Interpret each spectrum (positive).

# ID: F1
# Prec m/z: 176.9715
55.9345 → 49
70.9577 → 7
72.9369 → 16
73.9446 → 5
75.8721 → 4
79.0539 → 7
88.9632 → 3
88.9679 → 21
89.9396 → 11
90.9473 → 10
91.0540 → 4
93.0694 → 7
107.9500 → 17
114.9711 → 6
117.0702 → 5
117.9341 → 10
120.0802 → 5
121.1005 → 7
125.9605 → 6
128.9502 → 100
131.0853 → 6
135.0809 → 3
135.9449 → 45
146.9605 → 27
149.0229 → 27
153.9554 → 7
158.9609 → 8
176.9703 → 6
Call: Likely inorganic or metal-containing ion. (p = 0.80). RT 3.2 min.

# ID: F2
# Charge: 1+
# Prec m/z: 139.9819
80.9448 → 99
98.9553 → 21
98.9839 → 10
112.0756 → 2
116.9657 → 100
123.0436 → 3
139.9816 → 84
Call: Likely inorganic or metal-containing ion. (p = 0.80). RT 3.3 min.

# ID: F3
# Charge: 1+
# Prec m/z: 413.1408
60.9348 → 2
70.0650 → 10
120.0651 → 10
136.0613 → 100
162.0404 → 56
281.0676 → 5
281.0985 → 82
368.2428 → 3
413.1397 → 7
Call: [M+H]+ of C15H20N6O8, probably N6-Threonylcarbamoyladenosine, CC(O)C(NC(=O)Nc1ncnc2c1ncn2C1OC(CO)C(O)C1O)C(=O)O. Likely class: Purine nucleosides. (p = 0.76). RT 3.3 min.
Possible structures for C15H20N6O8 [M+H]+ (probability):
N6-Threonylcarbamoyladenosine, CC(O)C(NC(=O)Nc1ncnc2c1ncn2C1OC(CO)C(O)C1O)C(=O)O (0.76)
something else (0.24)
Assigned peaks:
70.0650 = C4H8N+
120.0651 = C4H10NO3+ from *NC(C(=O)O)C(C)O
136.0613 = C5H6N5+ protonated adenine
162.0404 = C6H4N5O+
281.0985 = C10H13N6O4+ from *n1cnc2c(NC(=O)NC(C(=O)O)C(C)O)ncnc21
413.1397 = C15H21N6O8+ precursor

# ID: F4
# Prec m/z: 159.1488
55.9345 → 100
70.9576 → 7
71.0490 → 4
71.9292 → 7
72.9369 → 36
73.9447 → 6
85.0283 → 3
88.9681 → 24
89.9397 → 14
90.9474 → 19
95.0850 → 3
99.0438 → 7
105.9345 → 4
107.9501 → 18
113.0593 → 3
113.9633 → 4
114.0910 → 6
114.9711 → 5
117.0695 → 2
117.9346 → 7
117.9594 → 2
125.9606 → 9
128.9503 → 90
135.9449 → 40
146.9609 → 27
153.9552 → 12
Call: Likely inorganic or metal-containing ion. (p = 0.80). RT 3.3 min.

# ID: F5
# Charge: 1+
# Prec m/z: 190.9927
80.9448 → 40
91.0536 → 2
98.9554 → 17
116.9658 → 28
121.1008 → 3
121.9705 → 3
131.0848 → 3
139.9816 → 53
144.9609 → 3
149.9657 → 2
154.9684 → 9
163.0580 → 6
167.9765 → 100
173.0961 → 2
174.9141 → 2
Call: Likely inorganic or metal-containing ion. (p = 0.80). RT 3.3 min.

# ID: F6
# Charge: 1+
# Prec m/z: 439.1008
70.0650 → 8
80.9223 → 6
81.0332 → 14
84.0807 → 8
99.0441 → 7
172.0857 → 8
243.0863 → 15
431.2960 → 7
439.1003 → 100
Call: Tentative composition C17H20N4O8P+. Likely class: Pteridines and derivatives. (p = 0.77). RT 3.3 min.
Possible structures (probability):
Cc1cc2nc3c(O)nc(=O)nc-3n(CC(O)C(O)C3COP(=O)(O)O3)c2cc1C as [M+H]+ (0.30)
flavin mononucleotide, Cc1cc2nc3c(O)nc(=O)nc-3n(CC(O)C(O)C(O)COP(=O)(O)O)c2cc1C as [M+H-H2O]+ (0.24)
something else (0.46)
Assigned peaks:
70.0650 = C4H8N+
81.0332 = C5H5O+
84.0807 = C5H10N+
99.0441 = C5H7O2+
172.0857 = C10H10N3+
439.1003 = C17H20N4O8P+ precursor

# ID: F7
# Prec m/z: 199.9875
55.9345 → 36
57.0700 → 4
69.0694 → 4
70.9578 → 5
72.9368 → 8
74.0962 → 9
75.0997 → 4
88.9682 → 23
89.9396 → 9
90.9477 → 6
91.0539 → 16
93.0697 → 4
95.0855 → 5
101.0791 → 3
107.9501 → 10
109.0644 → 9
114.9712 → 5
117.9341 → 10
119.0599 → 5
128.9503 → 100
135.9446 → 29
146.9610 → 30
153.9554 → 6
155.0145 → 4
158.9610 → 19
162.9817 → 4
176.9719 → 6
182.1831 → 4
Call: Likely inorganic or metal-containing ion. (p = 0.80). RT 3.4 min.

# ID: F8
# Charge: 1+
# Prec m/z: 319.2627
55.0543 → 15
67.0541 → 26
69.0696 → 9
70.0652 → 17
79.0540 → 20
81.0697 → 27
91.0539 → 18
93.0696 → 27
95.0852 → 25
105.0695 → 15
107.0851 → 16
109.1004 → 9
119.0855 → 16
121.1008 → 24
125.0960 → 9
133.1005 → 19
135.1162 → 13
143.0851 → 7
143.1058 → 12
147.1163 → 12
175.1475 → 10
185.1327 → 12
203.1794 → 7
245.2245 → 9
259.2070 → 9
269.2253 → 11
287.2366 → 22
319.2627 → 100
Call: Neutral losses: CH4O to 287.2366. By mass alone: 147.1163 C11H15+, 143.1058 C8H15O2+, 135.1162 C10H15+, 133.1005 C10H13+, 125.0960 C8H13O+, 121.1008 C9H13+, 119.0855 C9H11+, 109.1004 C8H13+, 107.0851 C8H11+, 105.0695 C8H9+, 95.0852 C7H11+, 93.0696 C7H9+, 91.0539 C7H7+, 81.0697 C6H9+, 79.0540 C6H7+, 70.0652 C4H8N+, 69.0696 C5H9+, 67.0541 C5H7+, 55.0543 C4H7+. RT 3.4 min.

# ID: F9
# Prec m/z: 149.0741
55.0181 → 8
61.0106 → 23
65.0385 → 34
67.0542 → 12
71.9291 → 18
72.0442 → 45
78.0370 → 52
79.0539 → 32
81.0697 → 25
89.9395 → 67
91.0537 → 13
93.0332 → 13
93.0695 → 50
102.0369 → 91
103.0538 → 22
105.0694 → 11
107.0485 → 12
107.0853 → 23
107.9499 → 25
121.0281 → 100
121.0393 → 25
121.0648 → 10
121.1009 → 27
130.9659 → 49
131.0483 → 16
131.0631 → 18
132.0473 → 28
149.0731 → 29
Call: The ion is C5H13N2OS+. This scan alone may not settle the call. RT 3.4 min.

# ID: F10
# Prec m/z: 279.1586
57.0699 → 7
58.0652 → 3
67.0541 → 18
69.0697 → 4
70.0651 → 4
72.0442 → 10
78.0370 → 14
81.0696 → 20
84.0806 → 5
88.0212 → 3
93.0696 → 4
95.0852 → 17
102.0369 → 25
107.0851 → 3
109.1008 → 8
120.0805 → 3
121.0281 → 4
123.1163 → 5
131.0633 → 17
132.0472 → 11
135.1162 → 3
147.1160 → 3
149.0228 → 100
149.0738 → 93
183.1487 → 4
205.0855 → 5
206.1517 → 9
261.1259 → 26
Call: Likely formula C16H22O4 ([M+H]+, ion C16H23O4+). Much of the strong signal is not assigned to this ion. RT 3.4 min.

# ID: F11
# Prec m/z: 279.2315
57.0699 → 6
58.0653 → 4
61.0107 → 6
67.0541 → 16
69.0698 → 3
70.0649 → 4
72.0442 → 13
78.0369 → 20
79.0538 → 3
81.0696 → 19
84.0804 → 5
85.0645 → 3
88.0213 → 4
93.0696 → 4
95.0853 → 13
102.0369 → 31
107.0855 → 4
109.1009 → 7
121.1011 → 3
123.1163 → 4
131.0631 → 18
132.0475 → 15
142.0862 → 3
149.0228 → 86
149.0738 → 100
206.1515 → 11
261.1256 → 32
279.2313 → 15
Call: The ion is C18H31O2+. This scan alone may not settle the call. Much of the strong signal is not assigned to this ion. RT 3.5 min.

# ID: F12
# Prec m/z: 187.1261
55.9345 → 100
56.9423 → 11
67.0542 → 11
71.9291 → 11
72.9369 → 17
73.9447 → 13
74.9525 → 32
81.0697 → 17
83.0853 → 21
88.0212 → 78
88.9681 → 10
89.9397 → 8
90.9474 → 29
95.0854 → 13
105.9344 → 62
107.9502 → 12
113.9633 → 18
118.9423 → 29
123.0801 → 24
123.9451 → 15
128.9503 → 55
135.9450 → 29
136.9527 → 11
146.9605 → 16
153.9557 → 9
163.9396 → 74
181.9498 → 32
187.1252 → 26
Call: Likely inorganic or metal-containing ion. This scan alone may not settle the call. (p = 0.78). RT 3.5 min.

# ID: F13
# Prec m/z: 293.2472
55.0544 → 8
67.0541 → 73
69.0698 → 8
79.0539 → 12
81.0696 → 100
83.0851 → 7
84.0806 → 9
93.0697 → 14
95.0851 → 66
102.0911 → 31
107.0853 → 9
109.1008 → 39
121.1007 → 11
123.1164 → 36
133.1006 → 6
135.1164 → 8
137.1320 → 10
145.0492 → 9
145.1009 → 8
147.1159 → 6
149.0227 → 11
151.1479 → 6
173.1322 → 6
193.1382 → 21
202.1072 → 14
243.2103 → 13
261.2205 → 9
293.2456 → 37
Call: A weak lead: FA 18:3 methyl ester, C19H32O2, [M+H]+. (p = 0.82). RT 3.5 min.
Assigned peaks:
55.0544 = C4H7+
67.0541 = C5H7+
69.0698 = C5H9+
79.0539 = C6H7+
81.0696 = C6H9+
83.0851 = C6H11+
93.0697 = C7H9+
95.0851 = C7H11+
107.0853 = C8H11+
109.1008 = C8H13+
121.1007 = C9H13+
123.1164 = C9H15+
133.1006 = C10H13+
135.1164 = C10H15+
137.1320 = C10H17+
145.1009 = C11H13+
147.1159 = C11H15+
151.1479 = C11H19+
243.2103 = C18H27+ (CH6O2 lost)
261.2205 = C18H29O+ (CH4O lost)
293.2456 = C19H33O2+ precursor

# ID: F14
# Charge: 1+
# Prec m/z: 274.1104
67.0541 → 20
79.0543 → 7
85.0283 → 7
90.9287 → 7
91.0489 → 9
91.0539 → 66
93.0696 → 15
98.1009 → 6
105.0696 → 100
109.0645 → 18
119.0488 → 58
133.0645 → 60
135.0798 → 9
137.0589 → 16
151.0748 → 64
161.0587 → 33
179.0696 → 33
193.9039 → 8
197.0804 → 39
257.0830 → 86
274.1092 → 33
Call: Tentative composition C12H20NO4S+. (p = 0.80). RT 3.5 min.
Assigned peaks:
67.0541 = C5H7+
79.0543 = C6H7+
85.0283 = C4H5O2+
91.0539 = C7H7+
93.0696 = C7H9+
105.0696 = C8H9+
109.0645 = C7H9O+
119.0488 = C8H7O+
133.0645 = C9H9O+
135.0798 = C9H11O+
137.0589 = C8H9O2+
151.0748 = C9H11O2+
161.0587 = C10H9O2+
179.0696 = C10H11O3+ (C2H9NOS lost)
197.0804 = C10H13O4+ (C2H7NS lost)
257.0830 = C12H17O4S+ (NH3 lost)
274.1092 = C12H20NO4S+ precursor

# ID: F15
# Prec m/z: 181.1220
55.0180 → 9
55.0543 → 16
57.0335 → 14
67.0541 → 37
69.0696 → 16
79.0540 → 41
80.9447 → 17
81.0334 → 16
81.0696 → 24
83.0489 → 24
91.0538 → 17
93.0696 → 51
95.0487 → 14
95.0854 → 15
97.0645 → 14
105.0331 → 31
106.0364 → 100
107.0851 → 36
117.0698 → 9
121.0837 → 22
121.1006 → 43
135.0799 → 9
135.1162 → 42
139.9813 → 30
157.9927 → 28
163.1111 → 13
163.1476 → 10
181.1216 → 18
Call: The ion is C11H17O2+. (p = 1.00). RT 3.5 min.
Assigned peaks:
55.0180 = C3H3O+
55.0543 = C4H7+
57.0335 = C3H5O+
67.0541 = C5H7+
69.0696 = C5H9+
79.0540 = C6H7+
81.0334 = C5H5O+
81.0696 = C6H9+
83.0489 = C5H7O+ (C6H10O lost)
91.0538 = C7H7+ (C4H10O2 lost)
93.0696 = C7H9+ (C4H8O2 lost)
95.0487 = C6H7O+ (C5H10O lost)
95.0854 = C7H11+ (C4H6O2 lost)
97.0645 = C6H9O+ (C5H8O lost)
107.0851 = C8H11+ (C3H6O2 lost)
117.0698 = C9H9+ (C2H8O2 lost)
121.1006 = C9H13+ (C2H4O2 lost)
135.0799 = C9H11O+ (C2H6O lost)
135.1162 = C10H15+ (CH2O2 lost)
163.1111 = C11H15O+ (H2O lost)
181.1216 = C11H17O2+ precursor

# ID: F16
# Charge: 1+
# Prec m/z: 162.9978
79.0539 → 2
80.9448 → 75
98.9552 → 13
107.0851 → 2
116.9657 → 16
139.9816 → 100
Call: Likely inorganic or metal-containing ion. (p = 0.80). RT 3.6 min.

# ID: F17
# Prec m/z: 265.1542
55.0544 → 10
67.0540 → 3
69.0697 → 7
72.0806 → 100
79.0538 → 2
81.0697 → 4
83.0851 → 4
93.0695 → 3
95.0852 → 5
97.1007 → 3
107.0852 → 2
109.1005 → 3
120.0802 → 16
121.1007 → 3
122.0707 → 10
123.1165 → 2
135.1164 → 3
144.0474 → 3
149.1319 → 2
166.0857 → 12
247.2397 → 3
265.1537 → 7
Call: [M+H]+ of C14H20N2O3; probably Valylphenylalanine, CC(C)C(N)C(=O)NC(Cc1ccccc1)C(=O)O or a near isomer. Likely class: Carboxylic acids and derivatives. (p = 0.74). RT 3.6 min.
Possible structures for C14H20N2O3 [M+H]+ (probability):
Valylphenylalanine, CC(C)C(N)C(=O)NC(Cc1ccccc1)C(=O)O (0.74)
something else (0.26)
Assigned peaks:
55.0544 = C4H7+
69.0697 = C5H9+
72.0806 = C4H10N+
81.0697 = C6H9+
83.0851 = C6H11+
95.0852 = C7H11+
120.0802 = C8H10N+
166.0857 = C9H12NO2+ (C5H9NO lost)
265.1537 = C14H21N2O3+ precursor

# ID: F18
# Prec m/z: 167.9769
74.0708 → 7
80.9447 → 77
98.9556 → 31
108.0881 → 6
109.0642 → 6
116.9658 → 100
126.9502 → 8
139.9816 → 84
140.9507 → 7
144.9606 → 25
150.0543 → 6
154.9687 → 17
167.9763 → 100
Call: Likely inorganic or metal-containing ion. (p = 0.80). RT 3.6 min.

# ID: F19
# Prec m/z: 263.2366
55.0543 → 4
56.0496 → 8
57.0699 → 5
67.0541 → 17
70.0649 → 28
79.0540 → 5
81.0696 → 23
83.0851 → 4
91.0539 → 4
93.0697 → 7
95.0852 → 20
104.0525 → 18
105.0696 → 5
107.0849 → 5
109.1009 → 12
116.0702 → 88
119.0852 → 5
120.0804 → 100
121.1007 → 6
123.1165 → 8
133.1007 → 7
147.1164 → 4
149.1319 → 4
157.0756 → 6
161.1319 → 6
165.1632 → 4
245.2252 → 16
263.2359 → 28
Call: Neutral losses: H2O to 245.2252. By mass alone: 161.1319 C12H17+, 133.1007 C10H13+, 123.1165 C9H15+, 121.1007 C9H13+, 119.0852 C9H11+, 109.1009 C8H13+, 95.0852 C7H11+, 93.0697 C7H9+, 81.0696 C6H9+, 79.0540 C6H7+, 67.0541 C5H7+, 56.0496 C3H6N+. RT 3.6 min.

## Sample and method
Source: Mus musculus
Acquired on: Q Exactive
Title: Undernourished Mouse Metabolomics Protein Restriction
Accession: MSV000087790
